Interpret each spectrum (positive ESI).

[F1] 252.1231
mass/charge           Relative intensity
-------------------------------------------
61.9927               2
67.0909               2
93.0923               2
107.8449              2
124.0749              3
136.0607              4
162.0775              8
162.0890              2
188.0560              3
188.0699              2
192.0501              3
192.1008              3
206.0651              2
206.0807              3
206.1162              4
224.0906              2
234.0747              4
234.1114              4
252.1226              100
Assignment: Mass differences fit H2O to 234.1114, C2H4 to 224.0906, C2H6O to 206.0807, C2H4O2 to 192.1008. By mass alone: 162.0775 C7H8N5+, 124.0749 C7H10NO+. It comes off at 1.1 min.

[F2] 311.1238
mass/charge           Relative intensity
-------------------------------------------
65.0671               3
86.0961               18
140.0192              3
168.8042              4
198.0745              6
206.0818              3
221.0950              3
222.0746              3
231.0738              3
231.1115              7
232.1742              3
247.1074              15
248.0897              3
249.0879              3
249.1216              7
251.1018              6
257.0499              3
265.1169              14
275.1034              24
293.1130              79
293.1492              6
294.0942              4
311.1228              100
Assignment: C14H19N2O6+; most likely C14H18N2O6 as [M+H]+. No structure assigned. Class: Carboxylic acids and derivatives. It comes off at 1.2 min.
Peaks:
m/z 311.1228 C14H19N2O6+ (precursor)
m/z 293.1130 C14H17N2O5+ loss of H2O
m/z 265.1169 C13H17N2O4+ loss of CH2O2
m/z 251.1018 C12H15N2O4+ loss of C2H4O2
m/z 247.1074 C13H15N2O3+ loss of CH2O2 + H2O
m/z 231.1115 C13H15N2O2+ loss of CH4O4
m/z 86.0961 C5H12N+

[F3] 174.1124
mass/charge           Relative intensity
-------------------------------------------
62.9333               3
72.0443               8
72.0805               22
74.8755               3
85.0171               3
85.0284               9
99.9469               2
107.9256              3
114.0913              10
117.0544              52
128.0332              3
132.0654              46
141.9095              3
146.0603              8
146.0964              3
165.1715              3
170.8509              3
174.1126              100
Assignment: C8H16NO3+; most likely C8H15NO3 as [M+H]+. No structure assigned. It comes off at 2.5 min.
Structure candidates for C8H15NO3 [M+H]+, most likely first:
methyl 2-propan-2-yl-1,2-oxazolidine-5-carboxylate, COC(=O)C1CCN(C(C)C)O1 0.16
none of these 0.84
Peaks:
m/z 174.1126 C8H16NO3+ (precursor)
m/z 132.0654 C5H10NO3+ loss of C3H6
m/z 117.0544 C5H9O3+ loss of C3H7N
m/z 114.0913 C6H12NO+ loss of C2H4O2
m/z 85.0284 C4H5O2+ loss of C4H11NO
m/z 72.0805 C4H10N+ loss of C4H6O3
m/z 72.0443 C3H6NO+ loss of C5H10O2

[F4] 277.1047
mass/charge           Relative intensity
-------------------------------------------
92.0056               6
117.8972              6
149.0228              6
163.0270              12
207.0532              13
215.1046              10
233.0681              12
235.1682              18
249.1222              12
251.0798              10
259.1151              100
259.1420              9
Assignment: Tentative composition C10H22KO6+. This ion alone may not settle the call. Some main peaks are unassigned, so the spectrum may be mixed. It comes off at 2.8 min.

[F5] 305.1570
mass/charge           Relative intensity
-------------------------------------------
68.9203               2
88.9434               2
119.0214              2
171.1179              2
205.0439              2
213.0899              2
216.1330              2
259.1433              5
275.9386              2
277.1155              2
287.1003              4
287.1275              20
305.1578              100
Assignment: The ion is C12H26NaO7+. This ion alone may not settle the call. It comes off at 2.8 min.

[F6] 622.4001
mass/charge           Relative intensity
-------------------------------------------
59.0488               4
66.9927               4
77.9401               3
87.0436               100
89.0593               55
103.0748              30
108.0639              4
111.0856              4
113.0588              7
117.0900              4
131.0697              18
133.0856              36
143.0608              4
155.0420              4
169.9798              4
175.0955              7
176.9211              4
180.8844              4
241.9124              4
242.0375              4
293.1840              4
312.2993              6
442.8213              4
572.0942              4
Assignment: By mass alone: 133.0856 C6H13O3+, 131.0697 C6H11O3+, 103.0748 C5H11O2+, 89.0593 C4H9O2+, 87.0436 C4H7O2+. Often a marker: 133.0856 (polyethylene glycol unit), 89.0593 (polyethylene glycol unit); isomers are possible. It comes off at 9.0 min.

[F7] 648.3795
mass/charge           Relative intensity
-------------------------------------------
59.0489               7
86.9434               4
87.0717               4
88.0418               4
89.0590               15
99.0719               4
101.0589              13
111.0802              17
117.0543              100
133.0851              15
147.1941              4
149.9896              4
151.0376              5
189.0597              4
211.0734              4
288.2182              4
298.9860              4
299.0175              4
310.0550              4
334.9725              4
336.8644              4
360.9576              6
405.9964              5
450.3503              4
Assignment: Tentative composition C28H58NO15+. The call may need more than this one scan. It comes off at 9.4 min.
Structure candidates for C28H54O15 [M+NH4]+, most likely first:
CCOC(=O)CCOCCOCCOCCOCCOCCOCCOCCOCCOCCOCCOCC(=O)OC 0.07
COC(=O)CCOCCOCCOCCOCCOCCOCCOCCOCCOCCOCCOCCC(=O)OC 0.05
COC(=O)COCCOCCOCCOCCOCCOCCOCCOCCOCCOCCOCCOCC1CO1 (in silico) 0.04
CCOC(=O)CCOCCOCCOCCOCCOCCOCCOCCOCCOCCOCCOCCC(=O)O 0.03
none of these 0.81
Peaks:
m/z 133.0851 C6H13O3+
m/z 117.0543 C5H9O3+
m/z 111.0802 C7H11O+
m/z 101.0589 C5H9O2+
m/z 89.0590 C4H9O2+
m/z 59.0489 C3H7O+

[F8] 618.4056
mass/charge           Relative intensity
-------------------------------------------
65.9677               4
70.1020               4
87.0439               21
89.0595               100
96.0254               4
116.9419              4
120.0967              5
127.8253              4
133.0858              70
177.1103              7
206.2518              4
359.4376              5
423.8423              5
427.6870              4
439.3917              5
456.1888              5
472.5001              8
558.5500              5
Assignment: By mass alone: 133.0858 C6H13O3+, 89.0595 C4H9O2+, 87.0439 C4H7O2+. Often a marker: 133.0858 (polyethylene glycol unit), 89.0595 (polyethylene glycol unit); isomers are possible. It comes off at 9.5 min.

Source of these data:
Source given for the study: environmental samples
MS platform: Q Exactive
Preparation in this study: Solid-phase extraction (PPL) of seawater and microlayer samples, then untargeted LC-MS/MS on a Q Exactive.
Material: sea surface microlayer
Setting: seaspray mesocosm
Extract: solid-phase extraction (PPL)
Study: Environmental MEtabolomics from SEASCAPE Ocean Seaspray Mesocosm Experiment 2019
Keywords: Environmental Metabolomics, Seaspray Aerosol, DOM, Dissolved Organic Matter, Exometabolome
